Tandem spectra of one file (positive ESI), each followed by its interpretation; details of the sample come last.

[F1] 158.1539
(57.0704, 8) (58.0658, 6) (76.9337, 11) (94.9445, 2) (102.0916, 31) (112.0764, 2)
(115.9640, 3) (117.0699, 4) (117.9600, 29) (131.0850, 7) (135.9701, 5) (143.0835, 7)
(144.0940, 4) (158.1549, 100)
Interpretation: Precursor loses C4H8 to 102.0916. Peaks explained: 102.0916 C5H12NO+, 58.0658 C3H8N+, 57.0704 C4H9+. Tentative composition C9H20NO+.

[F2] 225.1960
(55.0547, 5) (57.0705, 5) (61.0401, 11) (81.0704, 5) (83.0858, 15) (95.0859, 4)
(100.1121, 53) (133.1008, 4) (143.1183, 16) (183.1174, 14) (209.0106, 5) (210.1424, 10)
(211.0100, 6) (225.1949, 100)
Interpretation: Ranked ion formulas (unconfirmed): C13H25N2O+ (57% of fragment height). Top candidate: [M+H]+ of C13H24N2O. If C13H25N2O+: main product ions: 143.1183 C7H15N2O+, 100.1121 C6H14N+, 83.0858 C6H11+, 81.0704 C6H9+. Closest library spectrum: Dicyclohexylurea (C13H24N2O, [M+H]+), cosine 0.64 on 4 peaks; too weak to name it.

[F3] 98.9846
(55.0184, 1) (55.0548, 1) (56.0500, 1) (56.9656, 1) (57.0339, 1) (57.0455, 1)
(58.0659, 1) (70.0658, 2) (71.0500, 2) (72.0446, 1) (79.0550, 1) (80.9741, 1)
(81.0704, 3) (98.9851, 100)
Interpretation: Precursor loses H2O to 80.9741.

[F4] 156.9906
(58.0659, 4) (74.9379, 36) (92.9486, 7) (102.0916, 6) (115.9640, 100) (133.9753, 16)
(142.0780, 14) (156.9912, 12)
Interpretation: Likely inorganic or metal-containing ion. (p = 0.80).

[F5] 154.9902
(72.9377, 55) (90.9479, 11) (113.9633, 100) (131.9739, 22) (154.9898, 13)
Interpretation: Likely inorganic or metal-containing ion. (p = 0.80).

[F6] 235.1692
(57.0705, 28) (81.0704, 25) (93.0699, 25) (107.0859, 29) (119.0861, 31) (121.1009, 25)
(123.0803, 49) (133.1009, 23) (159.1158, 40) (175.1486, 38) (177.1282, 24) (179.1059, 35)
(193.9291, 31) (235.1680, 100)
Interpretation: Precursor loses C2H4O2 to 175.1486. By mass alone: 119.0861 C9H11+, 107.0859 C8H11+, 93.0699 C7H9+, 81.0704 C6H9+, 57.0705 C4H9+.

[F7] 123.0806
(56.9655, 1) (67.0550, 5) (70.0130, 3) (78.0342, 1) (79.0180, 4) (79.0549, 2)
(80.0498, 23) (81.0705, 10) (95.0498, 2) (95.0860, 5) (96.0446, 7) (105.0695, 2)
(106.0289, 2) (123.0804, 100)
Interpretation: Precursor loses CO to 95.0860, C2H2O to 81.0705. Main product ions: 95.0860 C7H11+, 81.0705 C6H9+. Ion C8H11O+, likely [M+H]+ of C8H10O; structure open.

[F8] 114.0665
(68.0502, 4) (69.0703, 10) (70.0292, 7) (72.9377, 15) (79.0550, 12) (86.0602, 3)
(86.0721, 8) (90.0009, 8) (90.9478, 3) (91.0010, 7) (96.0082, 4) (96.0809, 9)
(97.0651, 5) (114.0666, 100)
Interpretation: Precursor loses CO to 86.0721. Main product ions: 86.0721 C3H8N3+, 70.0292 C3H4NO+. Ion C4H8N3O+, likely [M+H]+ of C4H7N3O; structure open.

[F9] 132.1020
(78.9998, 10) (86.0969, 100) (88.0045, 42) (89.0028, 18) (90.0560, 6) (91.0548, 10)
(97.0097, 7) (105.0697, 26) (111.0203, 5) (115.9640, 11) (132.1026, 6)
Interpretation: Precursor loses CH2O2 to 86.0969. Fragments: 90.0560 C3H8NO2+, 86.0969 C5H12N+. Ion C6H14NO2+, likely [M+H]+ of C6H13NO2; structure open.

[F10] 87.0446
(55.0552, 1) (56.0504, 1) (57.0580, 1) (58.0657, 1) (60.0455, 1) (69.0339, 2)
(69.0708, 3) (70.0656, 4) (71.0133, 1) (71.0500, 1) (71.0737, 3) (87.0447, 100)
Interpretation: Precursor loses H2O to 69.0339. By mass alone: 71.0133 C3H3O2+, 69.0339 C4H5O+.

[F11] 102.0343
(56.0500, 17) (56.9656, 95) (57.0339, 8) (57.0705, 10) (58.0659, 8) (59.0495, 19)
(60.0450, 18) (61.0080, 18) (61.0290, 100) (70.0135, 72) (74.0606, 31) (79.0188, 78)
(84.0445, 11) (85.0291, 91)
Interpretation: Not annotated.

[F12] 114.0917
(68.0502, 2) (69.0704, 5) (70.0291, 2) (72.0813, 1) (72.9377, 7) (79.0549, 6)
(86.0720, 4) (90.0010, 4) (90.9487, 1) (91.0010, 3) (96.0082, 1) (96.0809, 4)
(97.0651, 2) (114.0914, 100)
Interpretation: Precursor loses NH3 to 97.0651, H2O to 96.0809, H2O + NH3 to 79.0549, CH3NO to 69.0704. Peaks explained: 96.0809 C6H10N+, 79.0549 C6H7+, 70.0291 C3H4NO+, 69.0704 C5H9+. Tentatively Caprolactam, OC1=NCCCCC1 (C6H11NO, [M+H]+). (p = 0.66).
Candidates, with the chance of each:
0.66 Caprolactam, OC1=NCCCCC1 as [M+H]+
0.04 Aminocaproic acid, NCCCCCC(=O)O as [M+H-H2O]+
0.30 other

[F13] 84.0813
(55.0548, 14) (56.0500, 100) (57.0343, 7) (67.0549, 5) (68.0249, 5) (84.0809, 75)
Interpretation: Precursor loses C2H4 to 56.0500. By mass alone: 67.0549 C5H7+, 56.0500 C3H6N+, 55.0548 C4H7+.

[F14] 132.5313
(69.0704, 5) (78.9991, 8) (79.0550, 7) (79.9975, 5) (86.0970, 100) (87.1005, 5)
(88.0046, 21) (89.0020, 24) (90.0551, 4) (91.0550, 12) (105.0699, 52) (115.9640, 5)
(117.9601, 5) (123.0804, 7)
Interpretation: No confident match or formula.

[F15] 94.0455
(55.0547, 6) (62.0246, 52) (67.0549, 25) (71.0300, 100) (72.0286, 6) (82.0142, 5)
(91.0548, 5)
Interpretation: Not annotated.

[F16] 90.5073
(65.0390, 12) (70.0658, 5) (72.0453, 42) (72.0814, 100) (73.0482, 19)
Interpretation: No annotation.

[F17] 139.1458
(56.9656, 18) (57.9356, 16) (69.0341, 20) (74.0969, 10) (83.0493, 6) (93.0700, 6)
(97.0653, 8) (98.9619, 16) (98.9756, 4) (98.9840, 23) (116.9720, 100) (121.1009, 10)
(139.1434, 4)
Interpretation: Unassigned.

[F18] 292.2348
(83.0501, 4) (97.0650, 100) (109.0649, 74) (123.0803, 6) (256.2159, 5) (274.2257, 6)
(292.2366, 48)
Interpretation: By mass alone: 97.0650 C6H9O+.

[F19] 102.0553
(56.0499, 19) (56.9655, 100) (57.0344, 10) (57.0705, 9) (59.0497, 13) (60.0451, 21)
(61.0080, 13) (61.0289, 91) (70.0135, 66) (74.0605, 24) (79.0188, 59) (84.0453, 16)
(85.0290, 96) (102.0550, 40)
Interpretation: Precursor loses NH3 to 85.0290, CO to 74.0605, C2H2O to 60.0451, CH2O2 to 56.0499. Fragments: 85.0290 C4H5O2+, 61.0289 C2H5O2+. Tentative composition C4H8NO2+. (p = 0.63).

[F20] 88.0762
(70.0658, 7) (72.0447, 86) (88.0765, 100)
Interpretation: Fragments: 72.0447 C3H6NO+, 70.0658 C4H8N+. Ion C4H10NO+, likely [M+H]+ of C4H9NO; structure open. (p = 0.76).
Candidates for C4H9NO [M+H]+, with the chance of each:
0.34 Dimethylacetamide, CC(=O)N(C)C
0.14 Butyramide, CCCC(N)=O
0.11 Isobutyramide, CC(C)C(N)=O
0.04 3-aminobut-3-en-1-ol, C=C(N)CCO
0.04 3-iminobutan-1-ol, CC(=N)CCO
0.33 other

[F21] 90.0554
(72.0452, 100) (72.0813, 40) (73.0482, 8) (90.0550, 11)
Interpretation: Precursor loses H2O to 72.0452.

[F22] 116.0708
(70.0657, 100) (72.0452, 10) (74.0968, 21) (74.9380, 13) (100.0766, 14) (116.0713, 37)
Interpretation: Precursor loses CH2O2 to 70.0657. Peaks explained: 72.0452 C3H6NO+, 70.0657 C4H8N+. Likely Proline, O=C(O)C1CCCN1 (C5H9NO2, [M+H]+). Likely class: Carboxylic acids and derivatives. (p = 0.79).
Candidates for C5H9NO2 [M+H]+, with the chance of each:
0.79 Proline, O=C(O)C1CCCN1
0.03 2-(prop-1-enylamino)acetic acid, CC=CNCC(=O)O
0.18 other

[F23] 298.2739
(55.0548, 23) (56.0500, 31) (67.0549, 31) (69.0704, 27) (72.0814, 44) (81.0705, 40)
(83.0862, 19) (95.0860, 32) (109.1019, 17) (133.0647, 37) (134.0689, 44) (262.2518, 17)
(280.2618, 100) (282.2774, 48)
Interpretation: Fragment formulas: 95.0860 C7H11+, 81.0705 C6H9+, 72.0814 C4H10N+, 69.0704 C5H9+, 67.0549 C5H7+, 56.0500 C3H6N+. Ion formula C18H36NO2+; adduct and structure open. (p = 0.99).

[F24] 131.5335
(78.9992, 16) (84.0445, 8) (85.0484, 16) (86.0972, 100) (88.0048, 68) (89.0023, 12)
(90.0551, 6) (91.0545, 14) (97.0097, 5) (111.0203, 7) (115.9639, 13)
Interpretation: Unknown.

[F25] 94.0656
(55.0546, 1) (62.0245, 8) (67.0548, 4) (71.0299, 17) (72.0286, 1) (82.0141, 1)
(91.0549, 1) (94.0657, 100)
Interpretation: Precursor loses HCN to 67.0548. By mass alone: 67.0548 C5H7+.

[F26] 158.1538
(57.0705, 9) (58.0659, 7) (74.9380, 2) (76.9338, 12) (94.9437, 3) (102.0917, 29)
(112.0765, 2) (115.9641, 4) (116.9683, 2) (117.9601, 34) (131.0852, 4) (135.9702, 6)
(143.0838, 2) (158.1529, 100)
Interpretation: Precursor loses C4H8 to 102.0917. By mass alone: 102.0917 C5H12NO+, 57.0705 C4H9+.

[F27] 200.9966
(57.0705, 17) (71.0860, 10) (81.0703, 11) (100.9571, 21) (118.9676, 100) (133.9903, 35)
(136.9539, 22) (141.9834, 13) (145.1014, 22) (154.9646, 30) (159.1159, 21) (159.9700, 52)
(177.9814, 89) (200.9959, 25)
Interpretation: Likely inorganic or metal-containing ion. (p = 0.80).

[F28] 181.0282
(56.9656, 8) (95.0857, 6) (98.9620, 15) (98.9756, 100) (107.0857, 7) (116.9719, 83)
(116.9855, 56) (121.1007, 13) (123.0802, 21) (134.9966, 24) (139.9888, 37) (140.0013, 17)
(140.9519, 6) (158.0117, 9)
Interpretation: Likely inorganic or metal-containing ion. (p = 0.80).

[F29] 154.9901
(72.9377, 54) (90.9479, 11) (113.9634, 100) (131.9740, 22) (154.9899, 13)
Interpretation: Likely inorganic or metal-containing ion. (p = 0.80).

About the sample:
Source given for the study: Rattus norvegicus
Instrument: Thermo Q Exactive HF-X Orbitrap
Preparation in this study: Cells washed with PBS, quenched in methanol, extracted with methanol:water 4:1 by freeze-thaw, reconstituted in methanol:water 7:3. HSS T3 reversed-phase UPLC, Q Exactive HF-X, positive and negative ESI, full scan m/z 75-1000 with data-dependent MS2.
Run details: method: positive ion mode, reversed phase HSS T3; material: Rat H9C2 cell line; chromatography: Reversed phase; ACQUITY UPLC HSS T3 (100 x 2.1mm,1.8um)
Data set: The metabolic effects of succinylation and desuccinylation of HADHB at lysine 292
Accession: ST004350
